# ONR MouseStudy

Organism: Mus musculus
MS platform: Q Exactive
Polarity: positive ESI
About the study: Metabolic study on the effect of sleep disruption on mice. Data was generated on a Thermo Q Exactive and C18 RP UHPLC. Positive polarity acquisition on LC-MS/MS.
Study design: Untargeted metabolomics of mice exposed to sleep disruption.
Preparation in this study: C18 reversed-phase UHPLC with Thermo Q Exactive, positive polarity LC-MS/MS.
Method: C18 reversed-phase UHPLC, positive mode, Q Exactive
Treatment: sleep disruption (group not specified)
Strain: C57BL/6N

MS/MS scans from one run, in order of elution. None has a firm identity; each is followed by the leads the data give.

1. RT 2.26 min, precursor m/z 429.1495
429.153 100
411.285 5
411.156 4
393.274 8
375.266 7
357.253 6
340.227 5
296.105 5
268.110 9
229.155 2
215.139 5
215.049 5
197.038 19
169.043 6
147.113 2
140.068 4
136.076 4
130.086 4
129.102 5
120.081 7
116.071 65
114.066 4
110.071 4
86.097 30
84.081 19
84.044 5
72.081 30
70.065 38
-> Formula candidates: C18H25N2O10+ (score 0.45, explains 72%). By mass alone: 120.081 C8H10N+, 116.071 C5H10NO2+, 110.071 C5H8N3+, 86.097 C5H12N+, 84.081 C5H10N+, 84.044 C4H6NO+, 72.081 C4H10N+, 70.065 C4H8N+.

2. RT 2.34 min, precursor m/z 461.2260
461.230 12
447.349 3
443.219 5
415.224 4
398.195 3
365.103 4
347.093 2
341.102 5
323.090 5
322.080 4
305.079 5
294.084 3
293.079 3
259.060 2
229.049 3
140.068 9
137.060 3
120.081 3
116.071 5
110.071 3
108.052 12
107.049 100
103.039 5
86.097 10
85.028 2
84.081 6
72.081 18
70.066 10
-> C24H33N2O7+; most likely C24H32N2O7 as [M+H]+. No structure assigned. This scan alone may not settle the call. (p = 0.78).
Peak formulas, by exact mass: 461.230: precursor | 443.219: C24H31N2O6+ | 305.079: C14H13N2O6+ | 116.071: C5H10NO2+ | 107.049: C7H7O+ | 103.039: C4H7O3+ | 86.097: C5H12N+ | 84.081: C5H10N+ | 72.081: C4H10N+ | 70.066: C4H8N+

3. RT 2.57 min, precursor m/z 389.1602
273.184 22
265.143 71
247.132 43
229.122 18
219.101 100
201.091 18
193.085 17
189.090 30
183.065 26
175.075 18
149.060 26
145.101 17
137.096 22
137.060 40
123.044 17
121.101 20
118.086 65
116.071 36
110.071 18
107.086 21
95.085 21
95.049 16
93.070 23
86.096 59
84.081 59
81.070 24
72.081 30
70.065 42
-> Formula candidates: C22H21N4O3+ (score 0.61, explains 96%). Top candidate: [M+H]+ of C22H20N4O3. Assuming C22H21N4O3+: assigned ions: 229.122 C15H17O2+, 219.101 C13H15O3+, 201.091 C13H13O2+, 193.085 C11H13O3+, 189.090 C12H13O2+, 175.075 C11H11O2+, 149.060 C9H9O2+, 145.101 C11H13+, 137.096 C9H13O+, 137.060 C8H9O2+, 123.044 C7H7O2+, 118.086 C5H12NO2+, 116.071 C5H10NO2+, 110.071 C5H8N3+, 107.086 C8H11+, 95.085 C7H11+, 95.049 C6H7O+, 93.070 C7H9+, 86.096 C5H12N+, 84.081 C5H10N+, 81.070 C6H9+, 72.081 C4H10N+, 70.065 C4H8N+.
